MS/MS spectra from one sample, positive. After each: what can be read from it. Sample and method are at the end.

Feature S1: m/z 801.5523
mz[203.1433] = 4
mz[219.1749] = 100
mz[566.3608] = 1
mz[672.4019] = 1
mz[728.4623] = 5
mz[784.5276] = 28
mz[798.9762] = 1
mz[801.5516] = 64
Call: [M+NH4]+ of C48H69N3O6; best candidate, uncertain: Irganox 3114, CC(C)(C)c1cc(Cn2c(=O)n(Cc3cc(C(C)(C)C)c(O)c(C(C)(C)C)c3)c(=O)n(Cc3cc(C(C)(C)C)c(O)c(C(C)(C)C)c3)c2=O)cc(C(C)(C)C)c1O. Class: Benzene and substituted derivatives. It comes off at 339 s.
Structure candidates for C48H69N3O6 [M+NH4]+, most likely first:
- Irganox 3114, CC(C)(C)c1cc(Cn2c(=O)n(Cc3cc(C(C)(C)C)c(O)c(C(C)(C)C)c3)c(=O)n(Cc3cc(C(C)(C)C)c(O)c(C(C)(C)C)c3)c2=O)cc(C(C)(C)C)c1O: 66%
- not listed: 34%
Fragment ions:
- 801.5516 C48H73N4O6+ (precursor)
- 784.5276 C48H70N3O6+ (NH3 lost)
- 728.4623 C44H62N3O6+ (C4H11N lost)
- 219.1749 C15H23O+

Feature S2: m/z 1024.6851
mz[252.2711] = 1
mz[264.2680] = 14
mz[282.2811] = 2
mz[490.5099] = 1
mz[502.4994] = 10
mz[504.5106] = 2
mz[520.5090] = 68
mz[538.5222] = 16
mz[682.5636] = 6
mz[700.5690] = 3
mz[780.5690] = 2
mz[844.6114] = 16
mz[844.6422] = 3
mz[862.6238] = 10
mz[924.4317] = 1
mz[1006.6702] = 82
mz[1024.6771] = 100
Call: Tentatively iGb3Cer d18:1/16:0, CCCCCCCCCCCCCC=CC(O)C(COC1OC(CO)C(OC2OC(CO)C(O)C(OC3OC(CO)C(O)C(O)C3O)C2O)C(O)C1O)NC(=O)CCCCCCCCCCCCCCC or a related isomer (C52H97NO18, [M+H]+). Class: Sphingolipids. It comes off at 340 s.
Structure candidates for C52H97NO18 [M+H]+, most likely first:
- CCCCCCCCCCCCCC=CC(O)C(COC1OC(CO)C(OC2OC(CO)C(OC3OC(CO)C(O)C(O)C3O)C(O)C2O)C(O)C1O)NC(=O)CCCCCCCCCCCCCCC: 27%
- iGb3Cer d18:1/16:0, CCCCCCCCCCCCCC=CC(O)C(COC1OC(CO)C(OC2OC(CO)C(O)C(OC3OC(CO)C(O)C(O)C3O)C2O)C(O)C1O)NC(=O)CCCCCCCCCCCCCCC: 7%
- CCCCCCCCCCCCCC=CC(O)C(COC1OC(COC2OC(COC3OC(CO)C(O)C(O)C3O)C(O)C(O)C2O)C(O)C(O)C1O)NC(=O)CCCCCCCCCCCCCCC: 4%
- not listed: 62%
Fragment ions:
- 1024.6771 C52H98NO18+ (precursor)
- 1006.6702 C52H96NO17+ (H2O lost)
- 862.6238 C46H88NO13+
- 844.6114 C46H86NO12+
- 682.5636 C40H76NO7+
- 502.4994 C34H64NO+
- 264.2680 C18H34N+

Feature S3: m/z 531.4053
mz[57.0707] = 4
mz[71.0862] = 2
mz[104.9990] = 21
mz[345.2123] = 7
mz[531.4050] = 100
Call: Ion C30H59O5S+, likely [M+H]+ of C30H58O5S; structure open. It comes off at 343 s.

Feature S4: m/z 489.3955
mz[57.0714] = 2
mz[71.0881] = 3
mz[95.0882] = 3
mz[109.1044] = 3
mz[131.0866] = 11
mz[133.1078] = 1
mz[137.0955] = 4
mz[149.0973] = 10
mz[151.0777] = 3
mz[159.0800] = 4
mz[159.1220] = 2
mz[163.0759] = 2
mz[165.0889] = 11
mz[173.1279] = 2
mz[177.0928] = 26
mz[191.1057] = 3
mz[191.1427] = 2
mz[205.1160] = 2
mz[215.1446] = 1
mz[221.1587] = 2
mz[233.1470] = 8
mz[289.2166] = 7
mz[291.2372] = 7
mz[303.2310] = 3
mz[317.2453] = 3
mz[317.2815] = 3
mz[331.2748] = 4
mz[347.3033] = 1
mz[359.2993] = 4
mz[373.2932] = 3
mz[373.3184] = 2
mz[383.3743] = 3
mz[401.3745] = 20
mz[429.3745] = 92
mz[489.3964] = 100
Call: Ion formula probably C31H53O4+. A better scan would help confirm this. It comes off at 346 s.
Fragment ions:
- 489.3964 C31H53O4+ (precursor)
- 429.3745 C29H49O2+ (C2H4O2 lost)
- 289.2166 C19H29O2+
- 159.0800 C11H11O+
- 149.0973 C10H13O+
- 131.0866 C10H11+

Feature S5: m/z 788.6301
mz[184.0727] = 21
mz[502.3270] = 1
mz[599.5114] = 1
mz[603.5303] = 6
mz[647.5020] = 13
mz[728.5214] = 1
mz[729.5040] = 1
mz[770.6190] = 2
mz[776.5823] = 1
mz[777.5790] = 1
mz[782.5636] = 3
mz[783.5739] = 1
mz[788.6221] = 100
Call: Tentatively the lipid SM 38:3;O3 (C43H83N2O7P, [M+NH4]+). A better scan would help confirm this. It comes off at 355 s.
Fragment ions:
- 788.6221 C43H87N3O7P+ (precursor)
- 770.6190 C43H85N3O6P+ (H2O lost)
- 647.5020 C36H72O7P+

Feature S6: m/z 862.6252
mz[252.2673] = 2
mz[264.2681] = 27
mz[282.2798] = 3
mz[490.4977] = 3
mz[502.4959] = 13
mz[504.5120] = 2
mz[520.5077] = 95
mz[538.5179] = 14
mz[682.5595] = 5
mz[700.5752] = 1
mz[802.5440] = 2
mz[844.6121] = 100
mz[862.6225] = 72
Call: Tentatively the lipid Hex2Cer 34:1;O2 (C46H87NO13, [M+H]+). It comes off at 355 s.
Fragment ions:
- 862.6225 C46H88NO13+ (precursor)
- 844.6121 C46H86NO12+ (H2O lost)
- 682.5595 C40H76NO7+
- 538.5179 C34H68NO3+
- 520.5077 C34H66NO2+
- 502.4959 C34H64NO+
- 264.2681 C18H34N+

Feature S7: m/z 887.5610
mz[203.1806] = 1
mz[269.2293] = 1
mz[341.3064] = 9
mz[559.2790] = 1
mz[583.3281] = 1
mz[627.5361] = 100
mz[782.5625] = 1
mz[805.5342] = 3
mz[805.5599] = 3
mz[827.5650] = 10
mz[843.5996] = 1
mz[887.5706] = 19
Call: Tentatively the lipid PI 38:4 (C47H83O13P, [M+H]+). It comes off at 358 s.
Fragment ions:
- 887.5706 C47H84O13P+ (precursor)
- 627.5361 C41H71O4+
- 341.3064 C21H41O3+

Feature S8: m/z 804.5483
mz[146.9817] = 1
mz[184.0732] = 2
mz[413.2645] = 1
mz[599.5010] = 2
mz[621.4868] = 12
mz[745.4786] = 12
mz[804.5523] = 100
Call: Ion C44H80NNaO8P+, likely [M+Na]+ of C44H80NO8P; structure open. It comes off at 360 s.
Fragment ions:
- 804.5523 C44H80NNaO8P+ (precursor)
- 745.4786 C41H71NaO8P+ (C3H9N lost)
- 146.9817 C2H5NaO4P+

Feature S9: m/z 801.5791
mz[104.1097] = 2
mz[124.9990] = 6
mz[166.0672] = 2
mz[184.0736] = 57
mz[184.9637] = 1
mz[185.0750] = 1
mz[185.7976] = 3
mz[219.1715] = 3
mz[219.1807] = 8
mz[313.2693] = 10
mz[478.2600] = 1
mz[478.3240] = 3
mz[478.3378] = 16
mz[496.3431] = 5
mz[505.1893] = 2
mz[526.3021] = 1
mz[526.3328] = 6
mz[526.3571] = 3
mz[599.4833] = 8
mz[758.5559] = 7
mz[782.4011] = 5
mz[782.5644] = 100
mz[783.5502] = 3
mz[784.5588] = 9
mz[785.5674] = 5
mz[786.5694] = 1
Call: Ion formula probably C43H82N2O9P+. A better scan would help confirm this. It comes off at 373 s.

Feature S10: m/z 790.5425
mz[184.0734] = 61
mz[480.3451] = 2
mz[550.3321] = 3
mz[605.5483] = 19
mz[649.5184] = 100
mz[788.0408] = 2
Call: Ion formula probably C45H77NO8P+. It comes off at 386 s.

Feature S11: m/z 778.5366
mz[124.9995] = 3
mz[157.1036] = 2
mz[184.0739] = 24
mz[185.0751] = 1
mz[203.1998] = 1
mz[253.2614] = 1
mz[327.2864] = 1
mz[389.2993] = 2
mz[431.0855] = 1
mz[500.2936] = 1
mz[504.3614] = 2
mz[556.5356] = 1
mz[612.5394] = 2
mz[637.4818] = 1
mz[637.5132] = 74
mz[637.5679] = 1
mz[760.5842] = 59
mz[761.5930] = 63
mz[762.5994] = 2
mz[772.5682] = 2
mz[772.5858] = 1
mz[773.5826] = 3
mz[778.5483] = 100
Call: Composition C44H77NO8P+; not identified further. It comes off at 398 s.

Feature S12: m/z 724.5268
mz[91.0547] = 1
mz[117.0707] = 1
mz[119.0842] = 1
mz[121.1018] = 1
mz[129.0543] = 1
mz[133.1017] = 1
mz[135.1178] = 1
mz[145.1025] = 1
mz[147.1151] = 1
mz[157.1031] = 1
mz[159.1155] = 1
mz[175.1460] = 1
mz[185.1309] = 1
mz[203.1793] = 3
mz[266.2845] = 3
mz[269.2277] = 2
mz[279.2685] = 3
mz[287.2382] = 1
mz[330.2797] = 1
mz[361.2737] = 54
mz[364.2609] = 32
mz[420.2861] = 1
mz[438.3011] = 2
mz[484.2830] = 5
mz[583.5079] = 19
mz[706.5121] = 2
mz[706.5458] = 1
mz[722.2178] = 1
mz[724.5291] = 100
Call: Tentatively the lipid PE O-36:5 (C41H74NO7P, [M+H]+). It comes off at 402 s.
Fragment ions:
- 724.5291 C41H75NO7P+ (precursor)
- 583.5079 C39H67O3+
- 484.2830 C25H43NO6P+
- 364.2609 C18H39NO4P+
- 361.2737 C23H37O3+
- 279.2685 C19H35O+
- 266.2845 C18H36N+
- 203.1793 C15H23+

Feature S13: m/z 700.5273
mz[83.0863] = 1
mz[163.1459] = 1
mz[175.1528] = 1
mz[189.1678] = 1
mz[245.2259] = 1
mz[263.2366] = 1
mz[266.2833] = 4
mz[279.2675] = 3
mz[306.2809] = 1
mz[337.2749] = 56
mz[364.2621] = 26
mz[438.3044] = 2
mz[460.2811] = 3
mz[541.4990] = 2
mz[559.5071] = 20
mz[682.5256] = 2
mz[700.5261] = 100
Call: Tentatively the lipid PE O-34:3 (C39H74NO7P, [M+H]+). It comes off at 407 s.
Fragment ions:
- 700.5261 C39H75NO7P+ (precursor)
- 559.5071 C37H67O3+
- 460.2811 C23H43NO6P+
- 337.2749 C21H37O3+
- 279.2675 C19H35O+
- 266.2833 C18H36N+

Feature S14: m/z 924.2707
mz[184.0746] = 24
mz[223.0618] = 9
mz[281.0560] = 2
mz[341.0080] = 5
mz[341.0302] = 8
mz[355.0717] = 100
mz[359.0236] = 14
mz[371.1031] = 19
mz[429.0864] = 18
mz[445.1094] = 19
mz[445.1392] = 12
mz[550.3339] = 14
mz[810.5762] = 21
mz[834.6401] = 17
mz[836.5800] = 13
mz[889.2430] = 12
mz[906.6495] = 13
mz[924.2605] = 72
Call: Likely siloxane background ion. A better scan would help confirm this. It comes off at 409 s.

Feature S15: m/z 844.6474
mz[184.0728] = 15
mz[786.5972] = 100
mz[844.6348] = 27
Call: Ion formula probably C47H91NO9P+. A better scan would help confirm this. It comes off at 416 s.
Fragment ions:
- 844.6348 C47H91NO9P+ (precursor)
- 786.5972 C44H85NO8P+ (C3H6O lost)
- 184.0728 C5H15NO4P+

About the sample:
Source: Homo sapiens
This injection: clinical group: control; material: plasma
Study: Metabolomics Workbench ST000663 - GNPS - Metabolic Syndrome Plasma Lipidomics
Tags: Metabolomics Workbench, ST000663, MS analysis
